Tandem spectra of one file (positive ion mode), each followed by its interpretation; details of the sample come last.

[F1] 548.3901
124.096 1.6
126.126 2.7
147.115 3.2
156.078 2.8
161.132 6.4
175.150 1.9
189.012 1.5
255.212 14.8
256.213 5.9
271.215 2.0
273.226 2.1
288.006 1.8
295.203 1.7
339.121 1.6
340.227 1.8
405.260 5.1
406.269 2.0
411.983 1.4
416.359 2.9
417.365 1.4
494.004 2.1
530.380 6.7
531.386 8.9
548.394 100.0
Tentative composition C32H54NO6+. A better scan would help confirm this. Retention 3.3 min.

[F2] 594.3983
100.947 6.1
107.092 5.7
109.102 5.9 "C8H13+"
115.959 5.8
161.134 13.9
255.211 39.6 "C19H27+"
256.224 6.2
257.231 5.9
274.217 6.4 "C18H28NO+"
282.791 5.7
293.081 6.8 "C18H13O4+"
299.999 5.7
318.191 5.8 "C15H28NO6+"
339.220 6.3
435.259 5.9 "C24H37NO6+•"
576.389 35.2 "C33H54NO7+ (H2O lost)"
577.087 5.5
577.390 12.3
592.384 6.6
594.396 100.0 "C33H56NO8+ precursor"
Tentative composition C33H56NO8+. A better scan would help confirm this. Retention 3.6 min.

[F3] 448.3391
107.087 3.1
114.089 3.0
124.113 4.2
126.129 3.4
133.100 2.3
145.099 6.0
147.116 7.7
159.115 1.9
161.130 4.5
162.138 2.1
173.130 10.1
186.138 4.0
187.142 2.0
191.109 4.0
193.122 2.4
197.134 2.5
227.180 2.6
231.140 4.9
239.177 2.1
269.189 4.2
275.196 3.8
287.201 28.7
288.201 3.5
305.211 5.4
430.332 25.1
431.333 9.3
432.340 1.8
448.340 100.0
The ion is C27H46NO4+. A better scan would help confirm this. Retention 3.6 min.

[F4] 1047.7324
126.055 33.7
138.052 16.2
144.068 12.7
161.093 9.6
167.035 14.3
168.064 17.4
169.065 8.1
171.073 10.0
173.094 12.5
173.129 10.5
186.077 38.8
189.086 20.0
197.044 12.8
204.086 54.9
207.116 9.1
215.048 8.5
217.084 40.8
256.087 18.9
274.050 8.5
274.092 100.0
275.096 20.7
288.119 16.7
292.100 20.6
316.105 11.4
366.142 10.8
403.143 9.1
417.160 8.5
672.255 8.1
Low-mass fragments fit 126.055 C6H8NO2+. No confident formula. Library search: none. Retention 3.9 min.

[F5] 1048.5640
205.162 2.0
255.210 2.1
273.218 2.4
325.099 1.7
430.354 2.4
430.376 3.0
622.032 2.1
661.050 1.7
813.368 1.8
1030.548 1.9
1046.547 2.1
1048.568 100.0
Tentative composition C51H86NO21+. A better scan would help confirm this. Retention 3.4 min.

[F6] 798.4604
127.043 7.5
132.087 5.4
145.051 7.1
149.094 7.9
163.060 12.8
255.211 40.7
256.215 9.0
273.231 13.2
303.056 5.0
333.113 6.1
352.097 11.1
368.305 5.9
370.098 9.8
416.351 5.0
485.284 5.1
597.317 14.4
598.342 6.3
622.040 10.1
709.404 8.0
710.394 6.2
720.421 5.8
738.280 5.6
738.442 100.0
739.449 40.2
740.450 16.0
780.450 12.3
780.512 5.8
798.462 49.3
Losses from the precursor: H2O to 780.450, C2H4O2 to 738.442. No confident formula. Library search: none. Retention 3.3 min.

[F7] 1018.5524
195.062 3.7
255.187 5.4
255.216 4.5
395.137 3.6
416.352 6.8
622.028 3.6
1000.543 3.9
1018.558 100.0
Tentative composition C50H84NO20+. Retention 3.5 min.

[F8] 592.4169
97.030 0.6
128.107 1.7 "C7H14NO+"
138.125 1.4
140.143 2.9 "C9H18N+"
145.052 1.0
145.099 0.6
147.116 2.0 "C11H15+"
159.110 0.6
161.132 5.9 "C12H17+"
162.136 0.9
253.191 0.9
255.211 8.9 "C19H27+"
256.215 2.3
273.201 0.8
273.225 1.5
274.233 0.7
331.215 0.6
343.168 2.3
344.173 1.0
345.178 0.8
435.268 0.6
436.276 0.8
470.269 1.4
574.309 0.7
574.410 12.1 "C34H56NO6+ (H2O lost)"
575.411 4.8
576.418 1.3
592.421 100.0 "C34H58NO7+ precursor"
Likely formula C34H57NO7 ([M+H]+, ion C34H58NO7+). Retention 3.4 min.
Candidates for C34H57NO7 [M+H]+, with the chance of each: CC1CCC2(OC3CC4C5CCC6CC(OC7OC(CO)C(O)C(O)C7O)CCC6(C)C5CCC4(C)C3C2C)N(C)C1 (in silico): 18% | something else: 82%

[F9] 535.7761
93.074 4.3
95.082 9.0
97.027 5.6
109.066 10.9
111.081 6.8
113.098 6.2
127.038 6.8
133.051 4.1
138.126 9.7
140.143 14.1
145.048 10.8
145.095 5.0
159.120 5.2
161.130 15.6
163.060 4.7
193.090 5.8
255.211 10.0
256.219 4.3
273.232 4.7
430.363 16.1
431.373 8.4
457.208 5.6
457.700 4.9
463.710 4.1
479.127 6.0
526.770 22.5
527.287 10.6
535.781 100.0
Low-mass fragments fit 140.143 C9H18N+. No confident formula. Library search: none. Retention 3.4 min.

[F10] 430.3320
96.079 4.9
112.075 17.8 "C6H10NO+"
121.066 6.0
123.116 5.6 "C9H15+"
133.106 3.9
145.101 12.2 "C11H13+"
147.116 4.7 "C11H15+"
161.131 9.3 "C12H17+"
162.139 4.8
173.131 5.2 "C13H17+"
184.074 3.4
237.069 3.9
251.188 6.3 "C15H25NO2+•"
255.210 3.7 "C19H27+"
269.189 26.0 "C19H25O+"
270.194 8.2
271.209 4.4
273.222 13.1 "C19H29O+"
331.203 3.5
394.313 4.9
412.319 19.5 "C27H42NO2+ (H2O lost)"
413.320 4.3
414.273 4.1
414.333 49.8
415.336 12.4
428.313 3.6
430.331 100.0 "C27H44NO3+ precursor"
Tentative composition C27H44NO3+. A better scan would help confirm this. Retention 3.9 min.

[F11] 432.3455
112.074 20.0 "C6H10NO+"
113.078 2.5
124.111 2.9
142.123 2.2
161.132 7.7 "C12H17+"
255.210 3.6
273.222 4.2 "C19H29O+"
412.314 2.4
414.336 100.0 "C27H44NO2+ (H2O lost)"
415.338 32.6
416.338 3.7
432.342 2.2
[M+H]+ of C27H45NO3; a weak lead is CC1CNC2C(C)C3C(CC4C5CCC6CC(O)CCC6(C)C5CCC43C)OC2(O)C1 or something close to it. Likely class: Steroids and steroid derivatives. Retention 4.0 min.
Candidates for C27H45NO3 [M+H]+, with the chance of each: CC1CNC2C(C)C3C(CC4C5CCC6CC(O)CCC6(C)C5CCC43C)OC2(O)C1: 24% | CC1CNC2(CC1O)OC1CC3C4CCC5CC(O)CCC5(C)C4CCC3(C)C1C2C: 6% | Peimine, CC1CCC2N(C1)CC1C3CC4C(CC(O)C5CC(O)CCC54C)C3CCC1C2(C)O: 3% | something else: 67%

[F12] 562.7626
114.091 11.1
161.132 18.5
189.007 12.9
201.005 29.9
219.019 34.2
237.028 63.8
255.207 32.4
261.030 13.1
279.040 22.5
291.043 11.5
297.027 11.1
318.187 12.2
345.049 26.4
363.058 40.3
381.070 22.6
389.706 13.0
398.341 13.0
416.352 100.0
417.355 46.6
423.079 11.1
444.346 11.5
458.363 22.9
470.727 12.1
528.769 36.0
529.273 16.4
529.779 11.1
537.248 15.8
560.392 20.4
Low-mass fragments fit 161.132 C12H17+. No confident formula. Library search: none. Retention 3.2 min.

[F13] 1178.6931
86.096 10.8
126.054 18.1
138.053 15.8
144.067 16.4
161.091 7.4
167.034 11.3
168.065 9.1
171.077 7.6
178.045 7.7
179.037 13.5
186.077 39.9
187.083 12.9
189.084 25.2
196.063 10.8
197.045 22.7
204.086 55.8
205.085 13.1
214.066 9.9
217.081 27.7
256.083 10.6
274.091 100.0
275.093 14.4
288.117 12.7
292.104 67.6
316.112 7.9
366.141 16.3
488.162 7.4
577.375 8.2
Low-mass fragments fit 168.065 C8H10NO3+, 161.091 C6H13N2O3+, 86.096 C5H12N+. No confident formula. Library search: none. Retention 3.9 min.

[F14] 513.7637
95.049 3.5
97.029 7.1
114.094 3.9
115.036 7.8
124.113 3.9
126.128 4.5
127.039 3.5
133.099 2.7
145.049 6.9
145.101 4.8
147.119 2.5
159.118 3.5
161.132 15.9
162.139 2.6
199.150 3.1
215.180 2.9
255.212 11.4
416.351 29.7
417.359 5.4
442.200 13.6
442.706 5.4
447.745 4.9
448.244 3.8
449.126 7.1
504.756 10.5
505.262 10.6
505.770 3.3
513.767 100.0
Low-mass fragments fit 161.132 C12H17+, 145.101 C11H13+, 127.039 C6H7O3+, 126.128 C8H16N+, 124.113 C8H14N+, 97.029 C5H5O2+. No confident formula. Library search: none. Retention 3.3 min.

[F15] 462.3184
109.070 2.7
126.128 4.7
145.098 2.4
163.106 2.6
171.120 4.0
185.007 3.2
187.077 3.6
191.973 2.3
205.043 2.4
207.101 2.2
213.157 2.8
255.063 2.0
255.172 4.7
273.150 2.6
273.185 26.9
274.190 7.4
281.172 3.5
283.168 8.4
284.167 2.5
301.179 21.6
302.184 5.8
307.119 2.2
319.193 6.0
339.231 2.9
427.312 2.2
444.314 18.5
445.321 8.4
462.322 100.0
Tentative composition C27H44NO5+. A better scan would help confirm this. Retention 3.6 min.

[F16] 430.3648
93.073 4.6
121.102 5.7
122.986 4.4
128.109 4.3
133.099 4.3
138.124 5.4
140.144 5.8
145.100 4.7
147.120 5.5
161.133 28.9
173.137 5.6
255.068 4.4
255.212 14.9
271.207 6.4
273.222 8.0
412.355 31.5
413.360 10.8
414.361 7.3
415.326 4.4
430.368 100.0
Tentative composition C28H48NO2+. A better scan would help confirm this. Retention 3.4 min.

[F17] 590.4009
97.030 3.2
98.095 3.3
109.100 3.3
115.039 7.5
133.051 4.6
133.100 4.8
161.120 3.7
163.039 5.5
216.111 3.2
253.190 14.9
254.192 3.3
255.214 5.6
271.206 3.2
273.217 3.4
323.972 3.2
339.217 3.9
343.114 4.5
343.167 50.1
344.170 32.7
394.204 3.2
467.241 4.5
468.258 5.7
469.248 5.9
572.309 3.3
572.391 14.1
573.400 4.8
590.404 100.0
Tentative composition C34H56NO7+. A better scan would help confirm this. Retention 3.3 min.

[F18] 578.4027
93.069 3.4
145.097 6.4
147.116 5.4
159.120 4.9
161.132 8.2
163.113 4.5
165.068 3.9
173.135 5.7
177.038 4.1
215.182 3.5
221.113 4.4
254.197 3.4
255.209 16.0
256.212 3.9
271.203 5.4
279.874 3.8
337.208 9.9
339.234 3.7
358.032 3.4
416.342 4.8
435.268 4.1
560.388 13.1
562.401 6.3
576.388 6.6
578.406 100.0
Tentative composition C33H56NO7+. Retention 3.8 min.

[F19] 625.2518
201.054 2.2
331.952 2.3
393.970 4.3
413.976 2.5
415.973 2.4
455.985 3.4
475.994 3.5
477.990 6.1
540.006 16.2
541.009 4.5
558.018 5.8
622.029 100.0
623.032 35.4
Tentative composition C36H37N2O8+. Some main peaks are unassigned, so the spectrum may be mixed. Retention 3.7 min.

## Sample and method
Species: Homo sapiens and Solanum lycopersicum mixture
Acquired on: maXis
Extract: 70/30 methanol/water, SPE Oasis HLB
Serum percent: 25
Material: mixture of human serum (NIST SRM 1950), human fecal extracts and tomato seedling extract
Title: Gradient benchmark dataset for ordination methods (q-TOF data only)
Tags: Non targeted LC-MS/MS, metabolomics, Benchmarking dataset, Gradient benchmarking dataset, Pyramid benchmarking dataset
